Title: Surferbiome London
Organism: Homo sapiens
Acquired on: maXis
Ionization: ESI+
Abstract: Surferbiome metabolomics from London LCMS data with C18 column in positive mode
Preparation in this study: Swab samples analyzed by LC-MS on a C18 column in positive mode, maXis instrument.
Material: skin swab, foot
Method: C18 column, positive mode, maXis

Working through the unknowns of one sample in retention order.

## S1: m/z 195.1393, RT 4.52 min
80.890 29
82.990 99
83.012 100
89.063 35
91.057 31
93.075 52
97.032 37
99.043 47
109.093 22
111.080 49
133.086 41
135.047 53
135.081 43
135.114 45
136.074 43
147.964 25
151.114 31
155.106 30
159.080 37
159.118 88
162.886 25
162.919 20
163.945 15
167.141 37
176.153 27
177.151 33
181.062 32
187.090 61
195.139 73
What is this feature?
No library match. Formula: undetermined. Losses from the precursor: 2 H2O to 159.118. Low-mass fragments fit 111.080 C7H11O+.

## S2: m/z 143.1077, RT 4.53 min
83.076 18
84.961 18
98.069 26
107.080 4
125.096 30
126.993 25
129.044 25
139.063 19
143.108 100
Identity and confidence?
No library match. Formula: undetermined. Losses from the precursor: H2O to 125.096. Low-mass fragments fit 125.096 C8H13O+.

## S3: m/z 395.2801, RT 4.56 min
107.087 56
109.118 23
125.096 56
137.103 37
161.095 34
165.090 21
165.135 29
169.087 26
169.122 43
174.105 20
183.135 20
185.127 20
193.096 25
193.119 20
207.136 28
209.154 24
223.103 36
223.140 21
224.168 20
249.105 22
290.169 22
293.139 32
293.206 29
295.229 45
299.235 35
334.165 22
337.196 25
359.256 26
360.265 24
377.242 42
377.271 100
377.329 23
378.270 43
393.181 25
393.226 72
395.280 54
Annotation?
Best ion formula, uncertain: C23H39O5+. Much of the strong signal is not assigned to this ion.

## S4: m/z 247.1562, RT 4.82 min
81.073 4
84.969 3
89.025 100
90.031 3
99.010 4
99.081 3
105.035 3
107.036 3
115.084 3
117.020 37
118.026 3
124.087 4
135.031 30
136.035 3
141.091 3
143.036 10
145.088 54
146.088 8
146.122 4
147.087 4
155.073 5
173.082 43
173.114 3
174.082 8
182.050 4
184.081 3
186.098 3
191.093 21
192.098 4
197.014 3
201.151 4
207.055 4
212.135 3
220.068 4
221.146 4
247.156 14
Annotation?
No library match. Candidate ion formulas, none certain: C13H19N4O+, score 0.18. Losses from the precursor: C4H8 to 191.093.

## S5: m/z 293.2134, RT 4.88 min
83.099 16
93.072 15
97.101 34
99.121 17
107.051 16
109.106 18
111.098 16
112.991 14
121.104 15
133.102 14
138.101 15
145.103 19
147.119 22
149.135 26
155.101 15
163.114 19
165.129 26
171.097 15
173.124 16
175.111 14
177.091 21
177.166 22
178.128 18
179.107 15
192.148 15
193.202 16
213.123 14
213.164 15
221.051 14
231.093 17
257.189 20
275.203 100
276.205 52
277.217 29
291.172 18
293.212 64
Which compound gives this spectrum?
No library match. Formula: undetermined. Low-mass fragments fit 133.102 C10H13+.

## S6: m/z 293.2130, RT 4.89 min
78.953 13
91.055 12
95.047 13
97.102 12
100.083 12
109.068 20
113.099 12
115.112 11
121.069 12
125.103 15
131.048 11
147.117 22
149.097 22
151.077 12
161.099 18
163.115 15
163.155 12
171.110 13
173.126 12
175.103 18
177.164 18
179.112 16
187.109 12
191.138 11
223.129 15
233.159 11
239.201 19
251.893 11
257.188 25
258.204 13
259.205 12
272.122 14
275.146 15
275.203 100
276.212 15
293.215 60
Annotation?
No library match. Formula: undetermined. Low-mass fragments fit 163.155 C6H19N4O+, 147.117 C11H15+, 115.112 C7H15O+, 91.055 C7H7+.

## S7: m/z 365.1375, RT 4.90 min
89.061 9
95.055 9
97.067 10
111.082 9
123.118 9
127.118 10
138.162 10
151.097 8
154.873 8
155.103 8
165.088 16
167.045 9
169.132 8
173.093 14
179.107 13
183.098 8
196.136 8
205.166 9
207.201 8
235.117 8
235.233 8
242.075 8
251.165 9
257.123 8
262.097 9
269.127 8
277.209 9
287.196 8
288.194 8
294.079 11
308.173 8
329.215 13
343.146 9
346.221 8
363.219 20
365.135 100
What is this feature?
Best ion formula, uncertain: C20H22NaO5+. Another ion of the same compound would help confirm this.

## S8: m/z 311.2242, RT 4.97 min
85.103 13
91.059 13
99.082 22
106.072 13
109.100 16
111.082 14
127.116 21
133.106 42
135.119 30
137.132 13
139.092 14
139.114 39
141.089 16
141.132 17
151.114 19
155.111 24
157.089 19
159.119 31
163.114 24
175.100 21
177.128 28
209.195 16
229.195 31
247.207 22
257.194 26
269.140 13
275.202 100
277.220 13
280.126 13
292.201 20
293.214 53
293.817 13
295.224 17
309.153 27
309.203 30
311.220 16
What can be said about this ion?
Best ion formula, uncertain: C18H31O4+. This scan alone may not settle the call. Much of the strong signal is not assigned to this ion.

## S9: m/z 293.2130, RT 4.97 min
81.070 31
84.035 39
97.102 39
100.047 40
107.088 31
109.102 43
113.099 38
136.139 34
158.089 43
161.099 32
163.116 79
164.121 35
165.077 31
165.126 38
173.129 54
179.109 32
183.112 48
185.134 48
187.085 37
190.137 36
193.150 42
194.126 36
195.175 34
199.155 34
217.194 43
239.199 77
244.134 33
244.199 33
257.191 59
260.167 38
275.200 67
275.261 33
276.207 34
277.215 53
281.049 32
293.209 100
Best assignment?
Best ion formula, uncertain: C18H29O3+. This scan alone may not settle the call. Much of the strong signal is not assigned to this ion.

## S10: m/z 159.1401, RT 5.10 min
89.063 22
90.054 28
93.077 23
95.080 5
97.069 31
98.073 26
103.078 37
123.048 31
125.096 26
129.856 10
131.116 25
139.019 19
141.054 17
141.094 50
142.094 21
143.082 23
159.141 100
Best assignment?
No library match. Formula: undetermined.

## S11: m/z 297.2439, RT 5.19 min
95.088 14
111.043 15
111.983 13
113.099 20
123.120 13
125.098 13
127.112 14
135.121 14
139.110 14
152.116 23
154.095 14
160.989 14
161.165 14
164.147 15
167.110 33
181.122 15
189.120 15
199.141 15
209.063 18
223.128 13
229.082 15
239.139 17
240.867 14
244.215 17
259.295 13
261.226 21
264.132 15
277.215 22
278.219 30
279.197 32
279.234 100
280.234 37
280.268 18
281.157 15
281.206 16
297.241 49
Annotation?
Best ion formula, uncertain: C18H33O3+. Much of the strong signal is not assigned to this ion.

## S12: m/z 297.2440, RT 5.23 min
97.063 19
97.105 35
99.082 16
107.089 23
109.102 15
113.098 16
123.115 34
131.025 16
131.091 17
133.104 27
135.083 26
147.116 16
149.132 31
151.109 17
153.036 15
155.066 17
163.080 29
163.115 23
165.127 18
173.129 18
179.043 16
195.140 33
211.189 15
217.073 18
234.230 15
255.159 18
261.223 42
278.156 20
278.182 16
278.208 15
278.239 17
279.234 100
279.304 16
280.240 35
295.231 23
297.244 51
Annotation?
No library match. Formula: undetermined. Low-mass fragments fit 165.127 C11H17O+, 149.132 C11H17+.

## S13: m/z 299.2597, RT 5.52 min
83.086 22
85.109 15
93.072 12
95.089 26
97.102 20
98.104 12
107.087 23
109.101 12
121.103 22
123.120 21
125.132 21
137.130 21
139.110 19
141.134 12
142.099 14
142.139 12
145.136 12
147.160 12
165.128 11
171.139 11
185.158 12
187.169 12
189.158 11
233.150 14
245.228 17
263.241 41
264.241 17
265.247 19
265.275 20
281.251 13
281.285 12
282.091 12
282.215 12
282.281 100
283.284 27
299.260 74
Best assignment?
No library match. Formula: undetermined. Losses from the precursor: 3 H2O to 245.228. Low-mass fragments fit 83.086 C6H11+.

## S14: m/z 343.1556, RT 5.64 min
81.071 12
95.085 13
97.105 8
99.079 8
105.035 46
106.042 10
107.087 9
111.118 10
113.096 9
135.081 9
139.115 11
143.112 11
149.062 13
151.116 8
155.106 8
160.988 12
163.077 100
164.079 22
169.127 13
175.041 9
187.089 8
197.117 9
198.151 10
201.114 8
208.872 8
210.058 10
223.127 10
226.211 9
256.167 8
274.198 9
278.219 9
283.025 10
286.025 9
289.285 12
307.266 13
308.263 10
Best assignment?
Best ion formula, uncertain: C20H23O5+. Much of the strong signal is not assigned to this ion.

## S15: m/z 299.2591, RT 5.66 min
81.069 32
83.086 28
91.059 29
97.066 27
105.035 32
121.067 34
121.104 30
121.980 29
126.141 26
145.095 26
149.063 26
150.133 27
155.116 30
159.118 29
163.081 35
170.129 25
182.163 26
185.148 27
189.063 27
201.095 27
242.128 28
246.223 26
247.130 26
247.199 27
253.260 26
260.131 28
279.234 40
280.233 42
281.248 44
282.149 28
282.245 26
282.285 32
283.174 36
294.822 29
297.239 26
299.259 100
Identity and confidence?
Best ion formula, uncertain: C18H35O3+. Much of the strong signal is not assigned to this ion.
